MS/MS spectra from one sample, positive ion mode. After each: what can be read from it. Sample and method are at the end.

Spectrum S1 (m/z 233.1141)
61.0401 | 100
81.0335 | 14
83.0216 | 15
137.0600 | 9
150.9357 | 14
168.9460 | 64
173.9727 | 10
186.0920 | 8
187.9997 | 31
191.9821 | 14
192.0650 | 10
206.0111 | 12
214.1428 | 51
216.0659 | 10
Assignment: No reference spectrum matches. Formula: undetermined. Fragments with one fitting formula: 137.0600 C8H9O2+, 81.0335 C5H5O+. Retention time: 0.2 min.

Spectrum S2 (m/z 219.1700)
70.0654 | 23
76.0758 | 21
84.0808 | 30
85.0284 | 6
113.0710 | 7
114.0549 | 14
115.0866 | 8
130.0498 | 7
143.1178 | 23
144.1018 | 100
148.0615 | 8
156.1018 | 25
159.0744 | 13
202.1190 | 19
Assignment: Best ion formula, uncertain: C10H23N2O3+. The call may need more than this one scan. Estimated probability 0.71. Retention time: 0.3 min.
Annotated peaks: 70.0654 = C4H8N+ | 76.0758 = C3H10NO+ | 84.0808 = C5H10N+ | 85.0284 = C4H5O2+ | 113.0710 = C5H9N2O+ | 114.0549 = C5H8NO2+ | 115.0866 = C5H11N2O+ | 143.1178 = C7H15N2O+ | 144.1018 = C7H14NO2+ | 156.1018 = C8H14NO2+

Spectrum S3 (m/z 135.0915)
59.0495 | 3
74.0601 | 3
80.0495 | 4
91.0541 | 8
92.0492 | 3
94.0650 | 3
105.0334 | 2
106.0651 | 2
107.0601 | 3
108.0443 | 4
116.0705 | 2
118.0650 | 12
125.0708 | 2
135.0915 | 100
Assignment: Likely formula C8H10N2 ([M+H]+, ion C8H11N2+). Estimated probability 0.85. Retention time: 0.5 min.
Annotated peaks: 80.0495 = C5H6N+ | 91.0541 = C7H7+ | 92.0492 = C6H6N+ | 94.0650 = C6H8N+ | 106.0651 = C7H8N+ | 107.0601 = C6H7N2+ | 118.0650 = C8H8N+ | 135.0915 = C8H11N2+ precursor

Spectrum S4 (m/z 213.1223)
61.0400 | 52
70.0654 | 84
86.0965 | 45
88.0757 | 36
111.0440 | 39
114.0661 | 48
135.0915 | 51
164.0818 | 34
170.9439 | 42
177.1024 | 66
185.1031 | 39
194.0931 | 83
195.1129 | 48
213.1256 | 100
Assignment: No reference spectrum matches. Formula: undetermined. Mass differences fit H2O to 195.1129, 2 H2O to 177.1024. Fragments with one fitting formula: 135.0915 C8H11N2+, 111.0440 C6H7O2+, 88.0757 C4H10NO+, 86.0965 C5H12N+, 70.0654 C4H8N+. Often a marker: 86.0965 (leucine or isoleucine immonium), 70.0654 (proline immonium); isomers are possible. Retention time: 0.8 min.

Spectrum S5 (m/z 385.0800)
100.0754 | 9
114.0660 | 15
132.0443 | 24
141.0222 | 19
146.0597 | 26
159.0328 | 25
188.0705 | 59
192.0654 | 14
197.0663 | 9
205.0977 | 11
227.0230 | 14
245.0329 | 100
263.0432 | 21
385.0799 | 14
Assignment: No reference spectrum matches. Candidate ion formulas, none certain: C14H17N4O7S+ (score 0.15, explains 98%). Fragments with one fitting formula: 114.0660 C4H8N3O+, 100.0754 C5H10NO+. Retention time: 0.9 min.

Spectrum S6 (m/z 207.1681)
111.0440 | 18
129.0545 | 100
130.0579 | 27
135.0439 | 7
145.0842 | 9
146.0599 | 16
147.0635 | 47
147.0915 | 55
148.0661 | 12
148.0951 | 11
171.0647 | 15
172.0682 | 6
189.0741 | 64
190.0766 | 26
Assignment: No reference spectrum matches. Formula: undetermined. Retention time: 0.9 min.

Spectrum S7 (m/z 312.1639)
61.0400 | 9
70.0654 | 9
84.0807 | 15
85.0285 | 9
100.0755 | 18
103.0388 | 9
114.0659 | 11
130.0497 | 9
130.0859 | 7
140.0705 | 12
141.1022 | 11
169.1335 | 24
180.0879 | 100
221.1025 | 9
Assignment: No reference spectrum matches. Formula: undetermined. Fragments with one fitting formula: 141.1022 C7H13N2O+, 140.0705 C7H10NO2+, 130.0859 C6H12NO2+, 130.0497 C5H8NO3+, 114.0659 C4H8N3O+, 103.0388 C4H7O3+, 100.0755 C5H10NO+, 85.0285 C4H5O2+, 84.0807 C5H10N+, 70.0654 C4H8N+. Retention time: 0.9 min.

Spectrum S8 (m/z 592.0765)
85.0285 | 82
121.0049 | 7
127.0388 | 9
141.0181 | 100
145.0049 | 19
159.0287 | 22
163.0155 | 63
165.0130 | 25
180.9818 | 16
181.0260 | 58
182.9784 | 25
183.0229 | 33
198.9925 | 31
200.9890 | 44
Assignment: Best ion formula, uncertain: C18H31Cl3NO14+. The selected precursor is its M+2 isotope peak. Estimated probability 0.72. Retention time: 1.0 min.

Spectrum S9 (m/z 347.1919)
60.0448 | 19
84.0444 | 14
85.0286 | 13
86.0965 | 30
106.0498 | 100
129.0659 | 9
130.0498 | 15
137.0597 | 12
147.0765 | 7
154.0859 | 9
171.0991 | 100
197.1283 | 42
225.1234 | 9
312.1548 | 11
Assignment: Likely formula C14H23N3O6 ([M+NH4]+, ion C14H27N4O6+). Estimated probability 0.95. Retention time: 1.1 min.
Possible structures (probability): Gln-Ile-Ser, CCC(C)C(NC(=O)C(N)CCC(N)=O)C(=O)NC(CO)C(=O)O as [M+H]+ (0.05) | Gln-Leu-Ser, CC(C)CC(NC(=O)C(N)CCC(N)=O)C(=O)NC(CO)C(=O)O as [M+H]+ (0.05) | CC(C)CC(NC(=O)C1CCC(=O)N1)C(=O)NC(CO)C(=O)O as [M+NH4]+ (in silico) (0.04) | none of these (0.86)
Annotated peaks: 60.0448 = C2H6NO+ | 84.0444 = C4H6NO+ | 85.0286 = C4H5O2+ | 86.0965 = C5H12N+ | 106.0498 = C3H8NO3+ | 129.0659 = C5H9N2O2+ | 130.0498 = C5H8NO3+ | 137.0597 = C8H9O2+ | 147.0765 = C5H11N2O3+ | 154.0859 = C8H12NO2+ | 197.1283 = C10H17N2O2+ | 225.1234 = C11H17N2O3+ | 312.1548 = C14H22N3O5+

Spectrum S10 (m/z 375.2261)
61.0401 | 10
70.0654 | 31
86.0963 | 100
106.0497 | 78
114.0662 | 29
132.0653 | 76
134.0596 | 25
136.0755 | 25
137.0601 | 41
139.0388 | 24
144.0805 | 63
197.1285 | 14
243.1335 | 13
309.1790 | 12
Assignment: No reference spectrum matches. Candidate ion formulas, none certain: C21H31N2O4+ (score 0.13, explains 85%). Fragments with one fitting formula: 144.0805 C10H10N+, 139.0388 C7H7O3+, 137.0601 C8H9O2+, 136.0755 C8H10NO+, 132.0653 C5H10NO3+, 114.0662 C4H8N3O+, 106.0497 C3H8NO3+, 86.0963 C5H12N+, 70.0654 C4H8N+. Often a marker: 136.0755 (tyrosine immonium), 86.0963 (leucine or isoleucine immonium), 70.0654 (proline immonium); isomers are possible. Retention time: 1.2 min.

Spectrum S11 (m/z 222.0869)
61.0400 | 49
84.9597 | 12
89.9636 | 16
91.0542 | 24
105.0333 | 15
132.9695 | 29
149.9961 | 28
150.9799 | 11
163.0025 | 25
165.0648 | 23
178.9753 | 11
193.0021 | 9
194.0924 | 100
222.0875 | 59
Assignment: Best ion formula, uncertain: C10H12N3O3+. Another ion of the same compound would help confirm this. Estimated probability 0.76. Retention time: 1.6 min.
Annotated peaks: 91.0542 = C7H7+ | 105.0333 = C7H5O+ | 165.0648 = C8H9N2O2+ | 194.0924 = C9H12N3O2+ | 222.0875 = C10H12N3O3+ precursor

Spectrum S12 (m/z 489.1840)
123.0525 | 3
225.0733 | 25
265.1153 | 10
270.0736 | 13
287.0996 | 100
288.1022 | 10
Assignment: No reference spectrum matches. Candidate ion formulas, none certain: C22H30N2NaO9+ (score 0.40, explains 86%). Retention time: 1.7 min.

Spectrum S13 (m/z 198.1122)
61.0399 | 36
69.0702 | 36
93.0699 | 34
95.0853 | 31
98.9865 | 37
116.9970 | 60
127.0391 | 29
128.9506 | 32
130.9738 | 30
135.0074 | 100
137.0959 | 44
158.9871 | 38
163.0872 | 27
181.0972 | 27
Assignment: Best ion formula, uncertain: C10H16NO3+. Some main peaks are unassigned, so the spectrum may be mixed. Retention time: 1.9 min.

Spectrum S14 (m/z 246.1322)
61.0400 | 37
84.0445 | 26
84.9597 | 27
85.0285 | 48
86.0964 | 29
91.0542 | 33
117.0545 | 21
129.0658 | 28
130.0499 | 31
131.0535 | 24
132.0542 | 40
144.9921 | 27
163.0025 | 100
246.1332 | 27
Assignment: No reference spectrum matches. Formula: undetermined. Fragments with one fitting formula: 130.0499 C5H8NO3+, 117.0545 C5H9O3+, 91.0542 C7H7+, 86.0964 C5H12N+, 85.0285 C4H5O2+, 84.0445 C4H6NO+. Often a marker: 91.0542 (benzyl or tropylium), 86.0964 (leucine or isoleucine immonium), 84.0445 (glutamate or glutamine fragment); isomers are possible. Retention time: 1.9 min.

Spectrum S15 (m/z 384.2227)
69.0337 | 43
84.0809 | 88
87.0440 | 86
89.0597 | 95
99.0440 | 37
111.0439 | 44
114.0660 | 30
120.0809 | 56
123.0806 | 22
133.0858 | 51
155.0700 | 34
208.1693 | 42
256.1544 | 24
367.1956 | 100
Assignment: Best ion formula, uncertain: C16H34NO9+. A better scan would help confirm this. Estimated probability 0.79. Retention time: 2.1 min.
Annotated peaks: 69.0337 = C4H5O+ | 87.0440 = C4H7O2+ | 89.0597 = C4H9O2+ | 99.0440 = C5H7O2+ | 111.0439 = C6H7O2+ | 123.0806 = C8H11O+ | 133.0858 = C6H13O3+ | 155.0700 = C8H11O3+ | 208.1693 = C13H22NO+ | 256.1544 = C13H22NO4+ | 367.1956 = C16H31O9+

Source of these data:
Organism: Homo sapiens
MS platform: Q Exactive
Run details: method: C18 RP-UHPLC, positive mode, Q Exactive; clinical group: type 1 diabetes, overweight; material: urine
Study: IIN - Seed Urine Data
